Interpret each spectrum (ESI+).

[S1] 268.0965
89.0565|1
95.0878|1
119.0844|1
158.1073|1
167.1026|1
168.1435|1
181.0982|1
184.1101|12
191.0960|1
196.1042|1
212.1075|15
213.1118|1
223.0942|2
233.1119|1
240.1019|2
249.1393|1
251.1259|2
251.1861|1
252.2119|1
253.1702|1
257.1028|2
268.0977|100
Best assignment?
Composition C16H14NO3+; not identified further. It comes off at 287 s.

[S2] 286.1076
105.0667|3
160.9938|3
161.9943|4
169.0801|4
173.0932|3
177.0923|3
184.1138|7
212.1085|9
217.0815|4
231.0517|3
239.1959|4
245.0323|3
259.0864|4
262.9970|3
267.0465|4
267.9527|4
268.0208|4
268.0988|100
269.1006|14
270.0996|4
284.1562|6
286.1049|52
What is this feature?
Tentative composition C16H16NO4+. This ion alone may not settle the call. It comes off at 288 s.

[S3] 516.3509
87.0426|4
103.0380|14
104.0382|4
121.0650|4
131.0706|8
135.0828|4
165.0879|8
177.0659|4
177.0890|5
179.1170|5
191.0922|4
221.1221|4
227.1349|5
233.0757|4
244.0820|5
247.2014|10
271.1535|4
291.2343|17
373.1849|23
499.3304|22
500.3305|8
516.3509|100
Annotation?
Low-mass fragments fit 103.0380 C4H7O3+. No formula scored well. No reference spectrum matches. It comes off at 401 s.

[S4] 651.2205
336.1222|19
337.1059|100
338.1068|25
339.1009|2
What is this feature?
Likely Diethylene glycol dibenzoate, O=C(OCCOCCOC(=O)c1ccccc1)c1ccccc1 (C18H18O5, [2M+Na]+). This ion alone may not settle the call. It comes off at 336 s.
Peak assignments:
336.1222: C17H20O7+•

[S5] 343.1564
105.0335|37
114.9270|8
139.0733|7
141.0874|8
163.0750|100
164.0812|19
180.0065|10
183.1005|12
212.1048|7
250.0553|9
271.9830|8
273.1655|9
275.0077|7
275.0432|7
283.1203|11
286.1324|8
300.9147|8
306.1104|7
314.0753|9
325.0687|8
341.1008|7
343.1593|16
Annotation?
Tentatively Di(propylene glycol) dibenzoate, CC(COCC(C)OC(=O)c1ccccc1)OC(=O)c1ccccc1 or a related isomer (C20H22O5, [M+H]+). A better scan would help confirm this. It comes off at 235 s.
Peak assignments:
183.1005: C10H15O3+
163.0750: C10H11O2+
105.0335: C7H5O+
Ranked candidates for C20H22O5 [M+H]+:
35% Di(propylene glycol) dibenzoate, CC(COCC(C)OC(=O)c1ccccc1)OC(=O)c1ccccc1
6% 3-(3-benzoyloxypropoxy)propyl benzoate, O=C(OCCCOCCCOC(=O)c1ccccc1)c1ccccc1
6% 2-(2-benzoyloxypropoxy)propyl benzoate, CC(COC(=O)c1ccccc1)OCC(C)OC(=O)c1ccccc1
53% something else

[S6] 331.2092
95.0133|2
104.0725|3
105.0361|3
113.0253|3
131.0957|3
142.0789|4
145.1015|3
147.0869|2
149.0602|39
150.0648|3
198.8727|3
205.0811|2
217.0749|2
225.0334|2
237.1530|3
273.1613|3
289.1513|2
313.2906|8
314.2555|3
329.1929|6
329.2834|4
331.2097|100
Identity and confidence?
Low-mass fragments fit 145.1015 C11H13+, 95.0133 C5H3O2+. No formula scored well. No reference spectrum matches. It comes off at 483 s.

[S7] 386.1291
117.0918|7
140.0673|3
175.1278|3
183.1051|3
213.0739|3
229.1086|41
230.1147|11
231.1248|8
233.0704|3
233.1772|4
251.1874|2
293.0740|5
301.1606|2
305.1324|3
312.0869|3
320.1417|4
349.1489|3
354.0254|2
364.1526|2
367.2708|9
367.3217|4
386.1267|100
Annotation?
Likely formula C18H19N5O3S ([M+H]+, ion C18H20N5O3S+). A better scan would help confirm this. It comes off at 297 s.
Peak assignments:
386.1267: C18H20N5O3S+ precursor
293.0740: C17H13N2OS+
231.1248: C12H15N4O+
229.1086: C12H13N4O+
213.0739: C14H13S+
117.0918: C6H13O2+
Ranked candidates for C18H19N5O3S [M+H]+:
10% COc1ccc(C)c(Nc2nccnc2NS(=O)(=O)c2cccc(N)c2)c1
90% something else

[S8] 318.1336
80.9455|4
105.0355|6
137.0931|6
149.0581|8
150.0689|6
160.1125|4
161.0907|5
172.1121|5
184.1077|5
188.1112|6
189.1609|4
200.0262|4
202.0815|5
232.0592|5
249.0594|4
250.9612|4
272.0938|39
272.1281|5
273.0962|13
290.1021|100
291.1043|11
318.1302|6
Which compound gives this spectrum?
Neutral losses: C2H4 to 290.1021. Low-mass fragments fit 172.1121 C12H14N+, 161.0907 C6H13N2O3+. No formula scored well. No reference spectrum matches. It comes off at 247 s.

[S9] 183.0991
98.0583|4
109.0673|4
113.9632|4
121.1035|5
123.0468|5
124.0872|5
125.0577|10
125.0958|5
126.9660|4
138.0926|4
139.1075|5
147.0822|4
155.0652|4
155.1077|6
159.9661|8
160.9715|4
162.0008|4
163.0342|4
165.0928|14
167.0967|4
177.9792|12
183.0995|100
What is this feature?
Tentative composition C8H16NaO3+. It comes off at 238 s.

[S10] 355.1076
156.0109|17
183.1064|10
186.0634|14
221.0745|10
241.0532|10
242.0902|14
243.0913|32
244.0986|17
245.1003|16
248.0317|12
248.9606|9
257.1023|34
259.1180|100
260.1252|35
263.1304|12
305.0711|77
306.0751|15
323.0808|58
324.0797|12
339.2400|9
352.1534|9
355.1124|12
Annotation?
Neutral losses: CH4O to 323.0808. Formula candidates: C14H19N4O5S+ 0.11. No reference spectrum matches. It comes off at 239 s.

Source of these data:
Acquired on: maXis
Preparation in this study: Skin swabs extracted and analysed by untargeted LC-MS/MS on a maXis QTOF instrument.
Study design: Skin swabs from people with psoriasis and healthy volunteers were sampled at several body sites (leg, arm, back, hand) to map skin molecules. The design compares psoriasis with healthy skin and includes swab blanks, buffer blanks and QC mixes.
Run details: run type: pooled QC
Dataset: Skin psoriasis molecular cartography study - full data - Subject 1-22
